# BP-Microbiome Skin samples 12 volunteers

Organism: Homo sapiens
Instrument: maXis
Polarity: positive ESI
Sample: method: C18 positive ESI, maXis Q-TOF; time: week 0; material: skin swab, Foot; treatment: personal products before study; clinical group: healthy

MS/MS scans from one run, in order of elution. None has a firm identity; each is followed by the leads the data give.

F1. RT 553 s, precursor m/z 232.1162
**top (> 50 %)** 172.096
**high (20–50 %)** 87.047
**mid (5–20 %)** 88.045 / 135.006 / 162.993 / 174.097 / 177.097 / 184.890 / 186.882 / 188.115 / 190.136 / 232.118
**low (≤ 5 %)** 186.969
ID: Tentative composition C10H18NO5+. This scan alone may not settle the call.

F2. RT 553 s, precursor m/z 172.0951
**top (> 50 %)** 87.043 [C4H7O2+ (loss of C4H7NO)] / 172.095 [C8H14NO3+ (precursor)]
**high (20–50 %)** 88.049 / 114.064
**mid (5–20 %)** 130.960 / 139.987 / 153.935
ID: Tentative composition C8H14NO3+. This scan alone may not settle the call.

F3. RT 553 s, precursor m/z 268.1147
**top (> 50 %)** 268.117 [C11H19NNaO5+ (precursor)]
**high (20–50 %)** 101.060 [C5H9O2+ (loss of C6H10NNaO3)] / 172.096 / 186.112 [C9H16NO3+ (loss of C2H3NaO2)]
**mid (5–20 %)** 82.945 / 100.078 / 121.098 / 132.984 / 151.853 / 169.203 / 180.105 / 187.118 / 194.080 / 227.156 / 234.088 / 266.328
**low (≤ 5 %)** 187.222
ID: C11H19NNaO5+; most likely C11H19NO5 as [M+Na]+. No structure assigned. Likely class: Carboxylic acids and derivatives. This scan alone may not settle the call.
Chance of each structure for C11H19NO5 [M+Na]+: 0.09 CCC(=O)OCCN(CCOC(C)=O)C(C)=O (in silico) | 0.08 2-[formyl(2-propanoyloxyethyl)amino]ethyl propanoate, CCC(=O)OCCN(C=O)CCOC(=O)CC | 0.83 something else

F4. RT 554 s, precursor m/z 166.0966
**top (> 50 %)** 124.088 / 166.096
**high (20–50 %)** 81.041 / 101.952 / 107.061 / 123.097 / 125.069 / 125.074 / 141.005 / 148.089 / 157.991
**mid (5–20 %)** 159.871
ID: Tentative composition C8H12N3O+. This scan alone may not settle the call.

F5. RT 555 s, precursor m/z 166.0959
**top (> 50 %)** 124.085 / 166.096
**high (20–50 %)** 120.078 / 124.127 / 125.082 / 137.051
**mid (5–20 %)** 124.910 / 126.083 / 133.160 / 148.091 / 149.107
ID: Tentative composition C8H12N3O+. This scan alone may not settle the call.

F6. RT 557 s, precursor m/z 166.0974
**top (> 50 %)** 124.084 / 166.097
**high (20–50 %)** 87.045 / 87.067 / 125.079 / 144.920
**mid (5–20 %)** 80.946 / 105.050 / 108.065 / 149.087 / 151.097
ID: Composition C8H12N3O+; not identified further. This scan alone may not settle the call.

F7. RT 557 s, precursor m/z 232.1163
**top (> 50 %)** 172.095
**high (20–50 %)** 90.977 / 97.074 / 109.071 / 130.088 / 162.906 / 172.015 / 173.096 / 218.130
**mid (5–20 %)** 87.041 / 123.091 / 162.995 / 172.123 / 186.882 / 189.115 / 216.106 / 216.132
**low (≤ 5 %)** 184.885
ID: Tentative composition C10H18NO5+. This scan alone may not settle the call. Some main peaks are unassigned, so the spectrum may be mixed.

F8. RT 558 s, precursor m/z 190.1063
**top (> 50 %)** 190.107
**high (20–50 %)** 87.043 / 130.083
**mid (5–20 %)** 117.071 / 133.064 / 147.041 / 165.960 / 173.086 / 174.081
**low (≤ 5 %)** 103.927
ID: Composition C8H16NO4+; not identified further. This scan alone may not settle the call.
